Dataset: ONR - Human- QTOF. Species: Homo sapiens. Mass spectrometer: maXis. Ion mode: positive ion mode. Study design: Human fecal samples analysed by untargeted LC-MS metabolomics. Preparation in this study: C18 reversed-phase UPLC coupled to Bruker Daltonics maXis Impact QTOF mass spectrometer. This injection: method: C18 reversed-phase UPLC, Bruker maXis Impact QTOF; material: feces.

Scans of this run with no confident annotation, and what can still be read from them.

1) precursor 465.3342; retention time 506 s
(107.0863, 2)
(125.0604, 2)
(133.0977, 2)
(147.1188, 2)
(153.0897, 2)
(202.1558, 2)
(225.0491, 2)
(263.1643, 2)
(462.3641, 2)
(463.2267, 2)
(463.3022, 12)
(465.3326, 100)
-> Tentative composition C29H46NaO3+. Another ion of the same compound would help confirm this.

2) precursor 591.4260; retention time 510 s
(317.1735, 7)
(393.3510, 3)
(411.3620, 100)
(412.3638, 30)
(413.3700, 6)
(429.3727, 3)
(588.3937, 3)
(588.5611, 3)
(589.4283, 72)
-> Ion C35H59O7+, likely [M+H]+ of C35H58O7; structure open.

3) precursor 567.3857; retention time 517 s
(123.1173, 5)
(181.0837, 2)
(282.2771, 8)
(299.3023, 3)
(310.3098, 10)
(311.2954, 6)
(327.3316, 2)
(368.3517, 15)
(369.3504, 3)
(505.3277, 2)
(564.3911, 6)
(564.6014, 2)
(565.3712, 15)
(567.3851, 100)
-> Low-mass fragments fit 123.1173 C9H15+. No formula scored well. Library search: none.

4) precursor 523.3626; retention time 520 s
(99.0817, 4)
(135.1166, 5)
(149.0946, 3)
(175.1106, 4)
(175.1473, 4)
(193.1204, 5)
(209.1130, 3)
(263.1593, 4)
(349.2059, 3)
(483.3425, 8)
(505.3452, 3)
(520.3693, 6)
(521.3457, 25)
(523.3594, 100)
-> Low-mass fragments fit 135.1166 C10H15+. No formula scored well. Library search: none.

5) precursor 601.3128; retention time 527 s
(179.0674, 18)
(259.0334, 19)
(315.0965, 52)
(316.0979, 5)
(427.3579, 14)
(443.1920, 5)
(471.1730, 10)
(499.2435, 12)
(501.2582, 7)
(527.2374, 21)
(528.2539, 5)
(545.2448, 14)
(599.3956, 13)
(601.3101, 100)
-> Ion C28H51NaO10P+, likely [M+Na]+ of C28H51O10P; structure open. Confidence 0.79.
Fragment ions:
  179.0674 C8H12NaO3+
  259.0334 C8H13NaO6P+
  315.0965 C12H21NaO6P+
  471.1730 C20H33NaO9P+ (C8H18O lost)
  527.2374 C24H41NaO9P+ (C4H10O lost)
  601.3101 precursor

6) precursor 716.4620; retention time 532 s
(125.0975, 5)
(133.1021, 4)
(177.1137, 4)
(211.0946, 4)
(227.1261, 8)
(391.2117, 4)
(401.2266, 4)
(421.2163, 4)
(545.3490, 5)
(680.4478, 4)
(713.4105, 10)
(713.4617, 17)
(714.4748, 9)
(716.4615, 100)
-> Tentative composition C34H70NO12S+. A better scan would help confirm this.

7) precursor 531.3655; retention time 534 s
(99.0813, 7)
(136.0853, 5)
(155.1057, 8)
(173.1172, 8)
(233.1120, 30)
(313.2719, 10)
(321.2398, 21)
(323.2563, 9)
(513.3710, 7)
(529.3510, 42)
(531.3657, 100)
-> Ion C30H52NaO6+, likely [M+Na]+ of C30H52O6; structure open.

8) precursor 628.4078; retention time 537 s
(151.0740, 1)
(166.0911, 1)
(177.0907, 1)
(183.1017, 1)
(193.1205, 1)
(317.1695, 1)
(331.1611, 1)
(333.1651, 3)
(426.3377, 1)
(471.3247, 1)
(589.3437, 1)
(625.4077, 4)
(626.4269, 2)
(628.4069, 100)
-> Tentative composition C30H62NO10S+. A better scan would help confirm this.

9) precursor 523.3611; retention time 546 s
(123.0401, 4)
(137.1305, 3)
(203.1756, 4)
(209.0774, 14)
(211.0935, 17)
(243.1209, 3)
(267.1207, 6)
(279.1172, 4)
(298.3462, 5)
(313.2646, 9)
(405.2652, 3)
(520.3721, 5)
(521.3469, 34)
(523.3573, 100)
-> Tentative composition C28H52NaO7+. A better scan would help confirm this.

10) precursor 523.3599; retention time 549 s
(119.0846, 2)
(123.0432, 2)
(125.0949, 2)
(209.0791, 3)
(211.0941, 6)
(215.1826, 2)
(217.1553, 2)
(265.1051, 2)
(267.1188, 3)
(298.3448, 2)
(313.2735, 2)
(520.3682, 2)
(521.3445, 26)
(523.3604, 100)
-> Tentative composition C28H52NaO7+.

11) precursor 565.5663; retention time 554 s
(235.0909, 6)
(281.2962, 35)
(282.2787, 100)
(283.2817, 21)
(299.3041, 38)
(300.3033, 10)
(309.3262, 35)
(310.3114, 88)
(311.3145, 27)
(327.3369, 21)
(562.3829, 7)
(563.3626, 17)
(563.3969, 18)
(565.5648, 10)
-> Likely N-[2-(hexadecanoylamino)ethyl]octadecanamide, CCCCCCCCCCCCCCCCCC(=O)NCCNC(=O)CCCCCCCCCCCCCCC or a close isomer (C36H72N2O2, [M+H]+).

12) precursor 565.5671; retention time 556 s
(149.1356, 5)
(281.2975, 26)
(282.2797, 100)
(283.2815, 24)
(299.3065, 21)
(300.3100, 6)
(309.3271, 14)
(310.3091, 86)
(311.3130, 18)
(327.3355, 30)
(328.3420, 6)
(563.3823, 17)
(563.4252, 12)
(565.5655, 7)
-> Ion C36H73N2O2+, likely [M+H]+ of C36H72N2O2; structure open. A better scan would help confirm this. Confidence 0.71.
Ranked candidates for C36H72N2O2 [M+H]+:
  N-[2-(hexadecanoylamino)ethyl]octadecanamide, CCCCCCCCCCCCCCCCCC(=O)NCCNC(=O)CCCCCCCCCCCCCCC 0.20
  N-[4-(hexadecanoylamino)butyl]hexadecanamide, CCCCCCCCCCCCCCCC(=O)NCCCCNC(=O)CCCCCCCCCCCCCCC 0.07
  not listed 0.73
Fragment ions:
  282.2797 C18H36NO+
  309.3271 C20H41N2+
  310.3091 C20H40NO+
  327.3355 C20H43N2O+
  565.5655 precursor

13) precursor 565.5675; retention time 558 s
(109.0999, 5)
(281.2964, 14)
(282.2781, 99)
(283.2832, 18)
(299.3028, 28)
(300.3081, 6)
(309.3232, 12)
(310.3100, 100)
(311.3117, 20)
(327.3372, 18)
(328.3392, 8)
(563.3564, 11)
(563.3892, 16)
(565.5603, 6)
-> Ion C36H73N2O2+, likely [M+H]+ of C36H72N2O2; structure open. A better scan would help confirm this. Confidence 0.70.
Ranked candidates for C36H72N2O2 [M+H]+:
  N-[2-(hexadecanoylamino)ethyl]octadecanamide, CCCCCCCCCCCCCCCCCC(=O)NCCNC(=O)CCCCCCCCCCCCCCC 0.20
  N-[4-(hexadecanoylamino)butyl]hexadecanamide, CCCCCCCCCCCCCCCC(=O)NCCCCNC(=O)CCCCCCCCCCCCCCC 0.07
  not listed 0.73
Fragment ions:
  282.2781 C18H36NO+
  310.3100 C20H40NO+
  327.3372 C20H43N2O+
  565.5603 precursor

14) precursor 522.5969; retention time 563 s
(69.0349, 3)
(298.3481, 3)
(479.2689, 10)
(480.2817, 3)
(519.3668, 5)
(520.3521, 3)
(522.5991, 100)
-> Tentative composition C36H76N+. A better scan would help confirm this.

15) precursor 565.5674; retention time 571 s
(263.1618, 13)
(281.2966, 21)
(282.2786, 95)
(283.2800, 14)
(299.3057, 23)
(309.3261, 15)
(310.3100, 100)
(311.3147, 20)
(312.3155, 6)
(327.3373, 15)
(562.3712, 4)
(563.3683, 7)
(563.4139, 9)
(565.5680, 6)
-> Ion C36H73N2O2+, likely [M+H]+ of C36H72N2O2; structure open. A better scan would help confirm this. Confidence 0.71.
Ranked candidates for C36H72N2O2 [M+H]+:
  N-[2-(hexadecanoylamino)ethyl]octadecanamide, CCCCCCCCCCCCCCCCCC(=O)NCCNC(=O)CCCCCCCCCCCCCCC 0.16
  N-[4-(hexadecanoylamino)butyl]hexadecanamide, CCCCCCCCCCCCCCCC(=O)NCCCCNC(=O)CCCCCCCCCCCCCCC 0.08
  not listed 0.76
Fragment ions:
  282.2786 C18H36NO+
  299.3057 C18H39N2O+
  309.3261 C20H41N2+
  310.3100 C20H40NO+
  327.3373 C20H43N2O+
  565.5680 precursor

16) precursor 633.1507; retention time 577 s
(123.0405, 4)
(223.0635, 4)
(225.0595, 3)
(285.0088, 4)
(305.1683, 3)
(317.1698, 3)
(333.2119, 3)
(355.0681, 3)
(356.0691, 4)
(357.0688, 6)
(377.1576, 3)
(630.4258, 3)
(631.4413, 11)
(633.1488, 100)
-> Likely siloxane background ion. A better scan would help confirm this. Confidence 0.92.

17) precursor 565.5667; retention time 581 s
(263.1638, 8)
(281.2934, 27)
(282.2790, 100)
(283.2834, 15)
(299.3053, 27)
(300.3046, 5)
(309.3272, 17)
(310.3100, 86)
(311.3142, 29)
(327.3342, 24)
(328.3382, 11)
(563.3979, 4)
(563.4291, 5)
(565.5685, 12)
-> Likely N-[2-(hexadecanoylamino)ethyl]octadecanamide, CCCCCCCCCCCCCCCCCC(=O)NCCNC(=O)CCCCCCCCCCCCCCC or a close isomer (C36H72N2O2, [M+H]+). Likely class: Fatty Acyls. Confidence 0.73.
Ranked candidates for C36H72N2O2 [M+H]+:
  N-[2-(hexadecanoylamino)ethyl]octadecanamide, CCCCCCCCCCCCCCCCCC(=O)NCCNC(=O)CCCCCCCCCCCCCCC 0.73
  not listed 0.27
Fragment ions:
  282.2790 C18H36NO+
  299.3053 C18H39N2O+
  309.3272 C20H41N2+
  310.3100 C20H40NO+
  565.5685 precursor

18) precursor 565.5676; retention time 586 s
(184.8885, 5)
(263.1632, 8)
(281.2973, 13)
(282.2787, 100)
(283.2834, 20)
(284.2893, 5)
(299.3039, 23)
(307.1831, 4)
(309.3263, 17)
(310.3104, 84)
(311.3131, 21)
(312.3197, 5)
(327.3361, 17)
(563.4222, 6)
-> Likely N-[2-(hexadecanoylamino)ethyl]octadecanamide, CCCCCCCCCCCCCCCCCC(=O)NCCNC(=O)CCCCCCCCCCCCCCC or a close isomer (C36H72N2O2, [M+H]+). Likely class: Fatty Acyls. Confidence 0.73.
Ranked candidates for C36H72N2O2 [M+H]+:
  N-[2-(hexadecanoylamino)ethyl]octadecanamide, CCCCCCCCCCCCCCCCCC(=O)NCCNC(=O)CCCCCCCCCCCCCCC 0.73
  not listed 0.27
Fragment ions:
  282.2787 C18H36NO+
  309.3263 C20H41N2+
  310.3104 C20H40NO+
  327.3361 C20H43N2O+

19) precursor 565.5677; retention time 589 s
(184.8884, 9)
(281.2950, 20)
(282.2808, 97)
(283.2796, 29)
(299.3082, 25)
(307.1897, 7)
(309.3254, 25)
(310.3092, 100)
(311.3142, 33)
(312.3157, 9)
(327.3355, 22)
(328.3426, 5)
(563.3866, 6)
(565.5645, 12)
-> Tentative composition C36H73N2O2+. A better scan would help confirm this.

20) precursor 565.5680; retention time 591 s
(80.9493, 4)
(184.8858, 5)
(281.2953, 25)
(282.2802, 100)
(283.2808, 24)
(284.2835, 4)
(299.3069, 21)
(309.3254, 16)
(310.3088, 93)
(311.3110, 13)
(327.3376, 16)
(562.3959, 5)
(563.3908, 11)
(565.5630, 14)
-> Tentative composition C36H73N2O2+. A better scan would help confirm this.

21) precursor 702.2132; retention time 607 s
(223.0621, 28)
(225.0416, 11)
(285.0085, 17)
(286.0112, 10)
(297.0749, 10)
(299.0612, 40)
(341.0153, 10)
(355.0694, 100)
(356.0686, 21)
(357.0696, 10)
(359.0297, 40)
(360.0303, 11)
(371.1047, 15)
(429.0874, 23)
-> Likely siloxane background ion. Confidence 0.95.

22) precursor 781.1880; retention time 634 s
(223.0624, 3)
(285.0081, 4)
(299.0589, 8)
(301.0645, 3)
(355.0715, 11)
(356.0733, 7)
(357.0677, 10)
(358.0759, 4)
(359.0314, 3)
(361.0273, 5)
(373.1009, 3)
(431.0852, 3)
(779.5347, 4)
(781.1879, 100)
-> Likely siloxane background ion. Confidence 0.95.

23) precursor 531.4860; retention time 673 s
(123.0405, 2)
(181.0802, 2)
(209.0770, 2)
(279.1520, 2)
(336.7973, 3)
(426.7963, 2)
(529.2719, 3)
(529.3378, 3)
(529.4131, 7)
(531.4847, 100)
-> Ion formula C32H64N2NaO2+; adduct and structure open. Another ion of the same compound would help confirm this.

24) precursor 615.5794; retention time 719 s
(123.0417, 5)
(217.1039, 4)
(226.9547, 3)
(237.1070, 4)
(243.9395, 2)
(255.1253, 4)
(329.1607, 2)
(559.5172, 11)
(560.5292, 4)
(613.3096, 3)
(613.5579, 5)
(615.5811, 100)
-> Likely inorganic or metal-containing ion. A better scan would help confirm this. Confidence 0.78.

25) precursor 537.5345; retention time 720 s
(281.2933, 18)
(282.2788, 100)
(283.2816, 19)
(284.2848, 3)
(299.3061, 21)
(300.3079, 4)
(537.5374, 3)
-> [M+H]+ of C34H68N2O2; a weak lead is N-[2-(hexadecanoylamino)ethyl]hexadecanamide, CCCCCCCCCCCCCCCC(=O)NCCNC(=O)CCCCCCCCCCCCCCC or something close to it. Likely class: Fatty Acyls. Confidence 0.68.
Ranked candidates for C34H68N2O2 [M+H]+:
  N-[2-(hexadecanoylamino)ethyl]hexadecanamide, CCCCCCCCCCCCCCCC(=O)NCCNC(=O)CCCCCCCCCCCCCCC 0.68
  not listed 0.32
Fragment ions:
  282.2788 C18H36NO+
  299.3061 C18H39N2O+
  537.5374 precursor

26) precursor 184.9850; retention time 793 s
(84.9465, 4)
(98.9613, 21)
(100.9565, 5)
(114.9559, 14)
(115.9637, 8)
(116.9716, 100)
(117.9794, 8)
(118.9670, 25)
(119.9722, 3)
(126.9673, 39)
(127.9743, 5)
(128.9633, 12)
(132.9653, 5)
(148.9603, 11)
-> Likely inorganic or metal-containing ion. Confidence 0.80.

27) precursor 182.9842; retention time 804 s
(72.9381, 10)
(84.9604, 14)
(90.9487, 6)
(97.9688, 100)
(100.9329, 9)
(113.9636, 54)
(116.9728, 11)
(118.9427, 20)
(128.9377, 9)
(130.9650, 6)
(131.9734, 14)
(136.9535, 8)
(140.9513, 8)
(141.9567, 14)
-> Likely inorganic or metal-containing ion. Confidence 0.80.
